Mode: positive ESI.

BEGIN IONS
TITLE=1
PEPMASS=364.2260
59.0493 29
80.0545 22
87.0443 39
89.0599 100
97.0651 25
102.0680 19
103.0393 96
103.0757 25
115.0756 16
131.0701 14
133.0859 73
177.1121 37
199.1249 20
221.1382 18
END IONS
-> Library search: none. Formula candidates: C17H35NO5P+ (score 0.16, explains 92%). Fragments with one fitting formula: 133.0859 C6H13O3+, 115.0756 C6H11O2+, 103.0757 C5H11O2+, 103.0393 C4H7O3+, 97.0651 C6H9O+, 89.0599 C4H9O2+, 87.0443 C4H7O2+, 59.0493 C3H7O+. Often a marker: 133.0859 (polyethylene glycol unit), 89.0599 (polyethylene glycol unit); isomers are possible. Elutes at 3.8 min.

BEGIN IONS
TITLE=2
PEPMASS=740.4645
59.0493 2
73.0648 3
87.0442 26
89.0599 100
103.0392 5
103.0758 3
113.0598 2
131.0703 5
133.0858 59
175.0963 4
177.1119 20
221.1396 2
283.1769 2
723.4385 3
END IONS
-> [M+NH4]+ of C32H66O17, probably HO-PEG16-OH, OCCOCCOCCOCCOCCOCCOCCOCCOCCOCCOCCOCCOCCOCCOCCOCCO. Likely class: Organooxygen compounds. Elutes at 3.8 min.
Ranked candidates for C32H66O17 [M+NH4]+: 0.83 HO-PEG16-OH, OCCOCCOCCOCCOCCOCCOCCOCCOCCOCCOCCOCCOCCOCCOCCOCCO; 0.17 something else
Peak formulas, by exact mass: 87.0442 C4H7O2+; 89.0599 C4H9O2+ from *CCOCCO; 103.0392 C4H7O3+; 131.0703 C6H11O3+; 133.0858 C6H13O3+ from *CCOCCOCCO; 177.1119 C8H17O4+ from *CCOCCOCCOCCO

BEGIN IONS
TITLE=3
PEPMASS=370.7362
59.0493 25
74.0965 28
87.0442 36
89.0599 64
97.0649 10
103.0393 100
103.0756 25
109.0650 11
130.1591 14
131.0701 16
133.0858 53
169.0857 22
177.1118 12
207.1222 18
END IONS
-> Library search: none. Formula: undetermined. Fragments with one fitting formula: 130.1591 C8H20N+, 109.0650 C7H9O+, 103.0756 C5H11O2+, 103.0393 C4H7O3+, 97.0649 C6H9O+, 89.0599 C4H9O2+, 87.0442 C4H7O2+, 74.0965 C4H12N+, 59.0493 C3H7O+. Often a marker: 89.0599 (polyethylene glycol unit); isomers are possible. Elutes at 3.8 min.

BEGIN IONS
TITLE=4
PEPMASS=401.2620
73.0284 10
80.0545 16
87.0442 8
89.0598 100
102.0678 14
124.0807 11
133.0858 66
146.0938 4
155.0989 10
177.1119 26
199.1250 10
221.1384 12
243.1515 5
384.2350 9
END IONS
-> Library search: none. Formula: undetermined. Fragments with one fitting formula: 89.0598 C4H9O2+, 87.0442 C4H7O2+, 73.0284 C3H5O2+. Often a marker: 89.0598 (polyethylene glycol unit); isomers are possible. Elutes at 3.8 min.

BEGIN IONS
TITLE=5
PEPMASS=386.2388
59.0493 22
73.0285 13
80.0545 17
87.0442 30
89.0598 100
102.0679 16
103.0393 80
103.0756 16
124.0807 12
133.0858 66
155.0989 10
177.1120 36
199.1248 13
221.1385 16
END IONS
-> Likely formula C16H32O9 ([M+NH4]+, ion C16H36NO9+). Elutes at 3.9 min.
Ranked candidates for C16H32O9 [M+NH4]+: 0.10 CCOC(=O)COCCOCCOCCOCCOCCOCCO; 0.90 something else
Peak formulas, by exact mass: 59.0493 C3H7O+; 73.0285 C3H5O2+; 87.0442 C4H7O2+; 89.0598 C4H9O2+; 103.0393 C4H7O3+; 103.0756 C5H11O2+; 133.0858 C6H13O3+; 177.1120 C8H17O4+; 221.1385 C10H21O5+

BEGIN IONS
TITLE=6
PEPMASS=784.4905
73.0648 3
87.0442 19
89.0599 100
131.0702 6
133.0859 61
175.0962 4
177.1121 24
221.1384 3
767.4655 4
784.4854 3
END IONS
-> [M+NH4]+ of C34H70O18, probably HO-PEG17-OH, OCCOCCOCCOCCOCCOCCOCCOCCOCCOCCOCCOCCOCCOCCOCCOCCOCCO. Likely class: Organooxygen compounds. Elutes at 3.9 min.
Ranked candidates for C34H70O18 [M+NH4]+: 0.87 HO-PEG17-OH, OCCOCCOCCOCCOCCOCCOCCOCCOCCOCCOCCOCCOCCOCCOCCOCCOCCO; 0.13 something else
Peak formulas, by exact mass: 87.0442 C4H7O2+; 89.0599 C4H9O2+ from *CCOCCO; 131.0702 C6H11O3+; 133.0859 C6H13O3+ from *CCOCCOCCO; 177.1121 C8H17O4+ from *CCOCCOCCOCCO; 767.4655 C34H71O18+ (NH3 lost); 784.4854 precursor

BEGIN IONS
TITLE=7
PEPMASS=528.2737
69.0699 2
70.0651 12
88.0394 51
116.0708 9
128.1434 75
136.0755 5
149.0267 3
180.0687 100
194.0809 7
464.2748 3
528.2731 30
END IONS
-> Ion formula probably C25H42N3O7S+. Elutes at 3.9 min.
Peak formulas, by exact mass: 70.0651 C4H8N+; 88.0394 C3H6NO2+; 116.0708 C5H10NO2+; 128.1434 C8H18N+; 136.0755 C8H10NO+; 180.0687 C6H14NO3S+; 194.0809 C10H12NO3+; 528.2731 precursor

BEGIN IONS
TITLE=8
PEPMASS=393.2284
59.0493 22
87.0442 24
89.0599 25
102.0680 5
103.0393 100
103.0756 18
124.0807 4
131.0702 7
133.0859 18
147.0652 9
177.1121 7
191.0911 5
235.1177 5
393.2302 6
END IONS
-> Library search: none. Formula candidates: C22H33O6+ (score 0.79, explains 91%). Under C22H33O6+: peaks explained: 235.1177 C10H19O6+, 191.0911 C8H15O5+, 147.0652 C6H11O4+, 131.0702 C6H11O3+, 103.0756 C5H11O2+, 103.0393 C4H7O3+, 87.0442 C4H7O2+, 59.0493 C3H7O+. Elutes at 3.9 min.

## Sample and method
Species named by the depositors: Cyanobacteria
MS platform: Q Exactive
Study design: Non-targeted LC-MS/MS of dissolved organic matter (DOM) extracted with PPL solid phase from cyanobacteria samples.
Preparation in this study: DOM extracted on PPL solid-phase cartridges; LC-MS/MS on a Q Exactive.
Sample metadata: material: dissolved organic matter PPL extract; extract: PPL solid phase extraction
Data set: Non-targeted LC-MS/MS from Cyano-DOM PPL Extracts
